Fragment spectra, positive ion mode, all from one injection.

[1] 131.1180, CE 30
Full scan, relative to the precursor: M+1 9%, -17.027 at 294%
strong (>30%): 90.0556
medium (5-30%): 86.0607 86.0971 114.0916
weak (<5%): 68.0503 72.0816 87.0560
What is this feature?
C6H15N2O+; most likely C6H14N2O as [M+H]+. No structure assigned. Some main peaks are unassigned, so the spectrum may be mixed. RT = 0.9 min

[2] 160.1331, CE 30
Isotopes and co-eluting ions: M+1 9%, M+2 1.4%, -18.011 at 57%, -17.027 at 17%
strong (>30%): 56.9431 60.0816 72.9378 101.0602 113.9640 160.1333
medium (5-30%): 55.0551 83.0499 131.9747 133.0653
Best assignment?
Ion formula C8H18NO2+; adduct and structure open. RT = 0.9 min

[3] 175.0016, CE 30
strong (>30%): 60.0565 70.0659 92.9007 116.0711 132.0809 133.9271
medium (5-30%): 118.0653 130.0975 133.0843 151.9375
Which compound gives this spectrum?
Ion formula C5H4KN4O+; adduct and structure open. Another ion of the same compound would help confirm this. Some main peaks are unassigned, so the spectrum may be mixed. The spectrum may be mixed. RT = 0.9 min

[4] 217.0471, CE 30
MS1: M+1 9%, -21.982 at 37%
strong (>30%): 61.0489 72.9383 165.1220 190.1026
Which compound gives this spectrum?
Ion formula probably C5H14O7P+. Some main peaks are unassigned, so the spectrum may be mixed. RT = 1.2 min

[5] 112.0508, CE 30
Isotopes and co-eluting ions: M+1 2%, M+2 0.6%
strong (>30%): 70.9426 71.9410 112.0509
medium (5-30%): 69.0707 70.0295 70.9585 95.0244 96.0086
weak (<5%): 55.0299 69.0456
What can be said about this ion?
Ion formula probably C4H6N3O+. The call may need more than this one scan. RT = 1.3 min

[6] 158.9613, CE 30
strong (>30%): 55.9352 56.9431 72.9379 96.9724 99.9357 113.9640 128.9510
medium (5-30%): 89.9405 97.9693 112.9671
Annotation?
Reads as inorganic or metal-containing ion. (p = 0.80) The spectrum may be mixed. RT = 1.5 min

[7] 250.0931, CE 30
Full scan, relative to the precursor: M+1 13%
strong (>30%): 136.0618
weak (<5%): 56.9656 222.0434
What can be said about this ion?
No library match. No formula scored well. RT = 1.7 min

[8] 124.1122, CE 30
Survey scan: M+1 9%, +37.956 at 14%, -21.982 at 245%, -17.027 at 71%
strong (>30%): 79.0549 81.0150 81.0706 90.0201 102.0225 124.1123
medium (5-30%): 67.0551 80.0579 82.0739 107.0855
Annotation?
Ion formula probably C8H14N+. RT = 2.5 min

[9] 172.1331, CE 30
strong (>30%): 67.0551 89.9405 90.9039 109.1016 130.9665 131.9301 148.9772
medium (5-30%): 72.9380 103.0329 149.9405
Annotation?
Ion formula C9H18NO2+; adduct and structure open. Some main peaks are unassigned, so the spectrum may be mixed. The spectrum may be mixed. RT = 2.8 min

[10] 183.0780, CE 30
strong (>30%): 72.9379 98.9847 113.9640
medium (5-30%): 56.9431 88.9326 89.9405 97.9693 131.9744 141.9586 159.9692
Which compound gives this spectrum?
Ion formula C6H16O4P+; adduct and structure open. Some main peaks are unassigned, so the spectrum may be mixed. The spectrum may be mixed. RT = 3.5 min

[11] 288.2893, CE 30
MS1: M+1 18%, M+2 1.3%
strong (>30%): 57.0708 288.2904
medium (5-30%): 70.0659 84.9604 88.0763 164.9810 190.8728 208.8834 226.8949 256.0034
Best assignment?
Ion formula C17H38NO2+; adduct and structure open. RT = 5.3 min

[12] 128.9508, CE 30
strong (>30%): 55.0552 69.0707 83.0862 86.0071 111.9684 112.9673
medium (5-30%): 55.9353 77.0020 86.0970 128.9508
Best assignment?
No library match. No formula scored well. RT = 5.3 min

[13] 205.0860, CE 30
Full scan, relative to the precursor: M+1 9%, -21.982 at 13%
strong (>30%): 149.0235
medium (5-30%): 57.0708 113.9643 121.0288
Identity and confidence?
Likely Monobutyl phthalate, CCCCOC(=O)c1ccccc1C(=O)O or a close isomer (C12H14O4, [M+H-H2O]+). Class: Benzene and substituted derivatives. (p = 0.86). RT = 5.8 min.
Candidates for C12H14O4 [M+H-H2O]+, with the chance of each: Monobutyl phthalate, CCCCOC(=O)c1ccccc1C(=O)O (47%) | something else (53%)
Assigned peaks: 57.0708 C4H9+ | 121.0288 C7H5O2+ | 149.0235 C8H5O3+

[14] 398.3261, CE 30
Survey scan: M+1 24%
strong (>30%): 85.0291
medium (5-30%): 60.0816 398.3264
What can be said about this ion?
Ion formula C23H44NO4+; adduct and structure open. Class: Fatty Acyls. A better scan would help confirm this. (p = 0.97). RT = 6.4 min.
Assigned peaks: 60.0816 C3H10N+ | 85.0291 C4H5O2+ | 398.3264 precursor

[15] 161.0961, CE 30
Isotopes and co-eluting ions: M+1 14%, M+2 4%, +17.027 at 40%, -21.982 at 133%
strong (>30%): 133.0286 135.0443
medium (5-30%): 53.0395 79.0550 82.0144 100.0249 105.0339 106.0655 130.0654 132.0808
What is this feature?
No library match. No formula scored well. Neutral losses: C4H8 to 105.0339. Fragments with one fitting formula: 132.0808 C9H10N+, 130.0654 C9H8N+, 106.0655 C7H8N+, 79.0550 C6H7+. RT = 6.5 min

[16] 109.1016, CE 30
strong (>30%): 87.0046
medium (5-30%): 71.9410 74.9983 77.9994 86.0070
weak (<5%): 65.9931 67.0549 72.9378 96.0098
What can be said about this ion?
Ion formula probably C8H13+. May be an in-source fragment. Some main peaks are unassigned, so the spectrum may be mixed. The spectrum may be mixed. RT = 7.3 min

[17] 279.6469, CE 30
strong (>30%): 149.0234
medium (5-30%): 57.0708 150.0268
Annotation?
Reads as multiply charged ion. Another ion of the same compound would help confirm this. (p = 0.90) The spectrum may be mixed. RT = 7.4 min

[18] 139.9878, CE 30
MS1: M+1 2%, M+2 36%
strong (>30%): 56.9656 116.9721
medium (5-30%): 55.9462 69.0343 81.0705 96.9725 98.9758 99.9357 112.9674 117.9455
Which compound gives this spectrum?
Reads as inorganic or metal-containing ion. (p = 0.80). RT = 7.8 min

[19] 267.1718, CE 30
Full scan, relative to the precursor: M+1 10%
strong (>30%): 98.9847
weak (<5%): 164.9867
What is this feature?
C12H28O4P+; most likely C12H27O4P as [M+H]+. No structure assigned. Class: Organic phosphoric acids and derivatives. (p = 0.70). RT = 7.9 min.
Candidates for C12H27O4P [M+H]+, with the chance of each: Tributyl phosphate, CCCCOP(=O)(OCCCC)OCCCC (47%) | Triisobutyl phosphate, CC(C)COP(=O)(OCC(C)C)OCC(C)C (5%) | something else (48%)
Assigned peaks: 98.9847 H4O4P+

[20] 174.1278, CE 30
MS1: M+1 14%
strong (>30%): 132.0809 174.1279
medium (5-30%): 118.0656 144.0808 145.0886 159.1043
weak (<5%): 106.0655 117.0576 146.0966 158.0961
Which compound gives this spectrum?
[M+H]+ of C12H15N, probably 2,2,4-Trimethyl-1,2-dihydroquinoline, CC1=CC(C)(C)Nc2ccccc21. Class: Quinolines and derivatives. (p = 0.88). RT = 8.0 min.
Candidates for C12H15N [M+H]+, with the chance of each: 2,2,4-Trimethyl-1,2-dihydroquinoline, CC1=CC(C)(C)Nc2ccccc21 (88%) | something else (12%)
Assigned peaks: 106.0655 C7H8N+ | 118.0656 C8H8N+ | 132.0809 C9H10N+ | 144.0808 C10H10N+ | 145.0886 C10H11N+• | 146.0966 C10H12N+ | 158.0961 C11H12N+ | 159.1043 C11H13N+• | 174.1279 precursor

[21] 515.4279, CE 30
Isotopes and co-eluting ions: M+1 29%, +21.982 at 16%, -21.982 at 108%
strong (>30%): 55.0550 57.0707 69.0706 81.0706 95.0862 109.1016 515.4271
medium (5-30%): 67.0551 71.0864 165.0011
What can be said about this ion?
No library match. No formula scored well. Fragments with one fitting formula: 109.1016 C8H13+, 95.0862 C7H11+, 81.0706 C6H9+, 71.0864 C5H11+, 69.0706 C5H9+, 67.0551 C5H7+, 57.0707 C4H9+, 55.0550 C4H7+. RT = 9.5 min

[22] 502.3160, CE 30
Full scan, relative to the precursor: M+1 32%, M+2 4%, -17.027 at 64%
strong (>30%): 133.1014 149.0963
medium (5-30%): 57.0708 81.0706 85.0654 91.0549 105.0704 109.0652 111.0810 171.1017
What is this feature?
[M+NH4]+ of C29H40O6, probably CCCc1ccc(C2OC(C(O)CO)C3OC(c4ccc(CCC)cc4)OC(CCC)C3O2)cc1. Class: Benzene and substituted derivatives. (p = 0.79). RT = 9.6 min.
Candidates for C29H40O6 [M+NH4]+, with the chance of each: CCCc1ccc(C2OC(C(O)CO)C3OC(c4ccc(CCC)cc4)OC(CCC)C3O2)cc1 (79%) | something else (21%)
Assigned peaks: 57.0708 C4H9+ | 81.0706 C6H9+ | 85.0654 C5H9O+ | 91.0549 C7H7+ benzyl/tropylium | 105.0704 C8H9+ | 109.0652 C7H9O+ | 111.0810 C7H11O+ | 133.1014 C10H13+ | 149.0963 C10H13O+ | 171.1017 C9H15O3+

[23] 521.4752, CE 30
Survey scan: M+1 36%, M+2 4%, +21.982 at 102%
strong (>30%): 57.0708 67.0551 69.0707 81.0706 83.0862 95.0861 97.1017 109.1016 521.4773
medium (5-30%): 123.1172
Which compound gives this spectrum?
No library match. Candidate ion formulas, none certain: C34H65OS+, score 0.49. Fragments with one fitting formula: 123.1172 C9H15+, 109.1016 C8H13+, 97.1017 C7H13+, 95.0861 C7H11+, 83.0862 C6H11+, 81.0706 C6H9+, 69.0707 C5H9+, 67.0551 C5H7+. RT = 9.9 min

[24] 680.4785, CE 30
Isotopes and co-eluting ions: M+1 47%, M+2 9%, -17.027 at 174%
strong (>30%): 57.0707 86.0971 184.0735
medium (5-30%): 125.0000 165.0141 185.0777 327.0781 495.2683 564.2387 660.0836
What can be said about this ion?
Ion formula probably C42H67NO4P+. Another ion of the same compound would help confirm this. (p = 0.89). RT = 10.0 min.
Assigned peaks: 57.0707 C4H9+ | 125.0000 C2H6O4P+ | 184.0735 C5H15NO4P+ | 495.2683 C30H40O4P+

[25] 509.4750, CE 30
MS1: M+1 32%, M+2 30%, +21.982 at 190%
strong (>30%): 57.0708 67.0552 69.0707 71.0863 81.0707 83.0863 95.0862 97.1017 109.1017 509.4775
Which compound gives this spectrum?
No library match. No formula scored well. Fragments with one fitting formula: 109.1017 C8H13+, 97.1017 C7H13+, 95.0862 C7H11+, 83.0863 C6H11+, 81.0707 C6H9+, 71.0863 C5H11+, 69.0707 C5H9+. RT = 10.1 min

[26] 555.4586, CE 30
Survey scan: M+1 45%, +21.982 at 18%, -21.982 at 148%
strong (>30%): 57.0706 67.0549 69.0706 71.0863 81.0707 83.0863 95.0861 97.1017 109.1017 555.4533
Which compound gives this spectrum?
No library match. No formula scored well. Fragments with one fitting formula: 109.1017 C8H13+, 97.1017 C7H13+, 95.0861 C7H11+, 83.0863 C6H11+, 81.0707 C6H9+, 71.0863 C5H11+, 69.0706 C5H9+, 67.0549 C5H7+, 57.0706 C4H9+. RT = 10.2 min

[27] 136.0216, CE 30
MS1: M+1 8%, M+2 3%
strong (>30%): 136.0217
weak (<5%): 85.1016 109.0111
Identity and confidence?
Ion formula probably C7H6NS+. May be an in-source fragment. (p = 0.89). RT = 10.4 min.
Assigned peaks: 109.0111 C6H5S+ | 136.0217 precursor

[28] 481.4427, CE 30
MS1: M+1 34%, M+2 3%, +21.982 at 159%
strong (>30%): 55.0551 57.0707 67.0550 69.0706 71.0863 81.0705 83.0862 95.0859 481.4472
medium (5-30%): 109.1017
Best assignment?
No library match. Candidate ion formulas, none certain: C31H61OS+, score 0.24. Fragments with one fitting formula: 109.1017 C8H13+, 95.0859 C7H11+, 83.0862 C6H11+, 81.0705 C6H9+, 71.0863 C5H11+, 69.0706 C5H9+, 67.0550 C5H7+, 57.0707 C4H9+, 55.0551 C4H7+. RT = 10.4 min

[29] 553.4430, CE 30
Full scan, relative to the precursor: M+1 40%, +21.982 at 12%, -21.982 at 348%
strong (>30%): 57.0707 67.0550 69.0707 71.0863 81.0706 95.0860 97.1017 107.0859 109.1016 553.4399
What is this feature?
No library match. No formula scored well. Fragments with one fitting formula: 109.1016 C8H13+, 107.0859 C8H11+, 97.1017 C7H13+, 95.0860 C7H11+, 81.0706 C6H9+, 71.0863 C5H11+, 69.0707 C5H9+, 67.0550 C5H7+, 57.0707 C4H9+. RT = 10.4 min

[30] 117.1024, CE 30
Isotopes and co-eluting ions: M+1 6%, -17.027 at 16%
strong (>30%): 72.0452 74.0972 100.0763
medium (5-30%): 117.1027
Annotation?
[M+H]+ of C5H12N2O, probably 1,1-diethylurea, CCN(CC)C(N)=O. Class: Organic carbonic acids and derivatives. (p = 0.75). RT = 10.4 min.
Candidates for C5H12N2O [M+H]+, with the chance of each: 1,1-diethylurea, CCN(CC)C(N)=O (75%) | something else (25%)
Assigned peaks: 72.0452 C3H6NO+ | 74.0972 C4H12N+ | 100.0763 C5H10NO+ | 117.1027 precursor

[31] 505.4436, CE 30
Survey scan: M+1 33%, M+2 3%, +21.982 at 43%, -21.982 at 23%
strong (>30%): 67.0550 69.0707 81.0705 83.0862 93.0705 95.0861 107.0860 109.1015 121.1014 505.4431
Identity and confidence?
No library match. Candidate ion formulas, none certain: C33H61OS+, score 0.50. Under C33H61OS+: main product ions: 121.1014 C9H13+, 109.1015 C8H13+, 107.0860 C8H11+, 95.0861 C7H11+, 93.0705 C7H9+, 83.0862 C6H11+, 81.0705 C6H9+, 69.0707 C5H9+, 67.0550 C5H7+. RT = 10.7 min

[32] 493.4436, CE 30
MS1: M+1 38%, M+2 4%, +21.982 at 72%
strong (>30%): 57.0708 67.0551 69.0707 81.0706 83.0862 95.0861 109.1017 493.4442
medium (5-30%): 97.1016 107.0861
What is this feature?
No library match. Candidate ion formulas, none certain: C32H61OS+, score 0.56. Under C32H61OS+: fragments: 109.1017 C8H13+, 107.0861 C8H11+, 97.1016 C7H13+, 95.0861 C7H11+, 83.0862 C6H11+, 81.0706 C6H9+, 69.0707 C5H9+, 67.0551 C5H7+, 57.0708 C4H9+. RT = 10.7 min

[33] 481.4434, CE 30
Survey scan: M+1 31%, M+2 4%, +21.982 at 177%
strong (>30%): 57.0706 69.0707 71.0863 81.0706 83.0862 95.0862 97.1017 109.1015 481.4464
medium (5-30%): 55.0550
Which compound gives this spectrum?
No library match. Candidate ion formulas, none certain: C31H61OS+, score 0.43. Fragments with one fitting formula: 109.1015 C8H13+, 97.1017 C7H13+, 95.0862 C7H11+, 83.0862 C6H11+, 81.0706 C6H9+, 71.0863 C5H11+, 69.0707 C5H9+, 57.0706 C4H9+, 55.0550 C4H7+. RT = 11.1 min

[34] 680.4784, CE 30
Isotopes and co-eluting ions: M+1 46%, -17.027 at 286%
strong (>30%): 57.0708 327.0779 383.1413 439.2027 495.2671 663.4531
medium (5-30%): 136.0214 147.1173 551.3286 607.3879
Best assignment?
Likely Tris(2,4-di-tert-butylphenyl)phosphate, CC(C)(C)c1ccc(OP(=O)(Oc2ccc(C(C)(C)C)cc2C(C)(C)C)Oc2ccc(C(C)(C)C)cc2C(C)(C)C)c(C(C)(C)C)c1 or a close isomer (C42H63O4P, [M+NH4]+). Class: Organic phosphoric acids and derivatives. (p = 0.76). RT = 11.2 min.
Candidates for C42H63O4P [M+NH4]+, with the chance of each: Tris(2,4-di-tert-butylphenyl)phosphate, CC(C)(C)c1ccc(OP(=O)(Oc2ccc(C(C)(C)C)cc2C(C)(C)C)Oc2ccc(C(C)(C)C)cc2C(C)(C)C)c(C(C)(C)C)c1 (44%) | something else (56%)
Assigned peaks: 57.0708 C4H9+ | 147.1173 C11H15+ | 383.1413 C22H24O4P+ | 495.2671 C30H40O4P+ | 551.3286 C34H48O4P+

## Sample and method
Source: Homo sapiens
Mass spectrometer: Thermo Q Exactive Orbitrap
This injection: method: positive mode, reversed phase; strain: T24 bladder cancer cell line; material: cultured cells; treatment: normoxia (control); time: 24 h; sample source: T24 cells
Project: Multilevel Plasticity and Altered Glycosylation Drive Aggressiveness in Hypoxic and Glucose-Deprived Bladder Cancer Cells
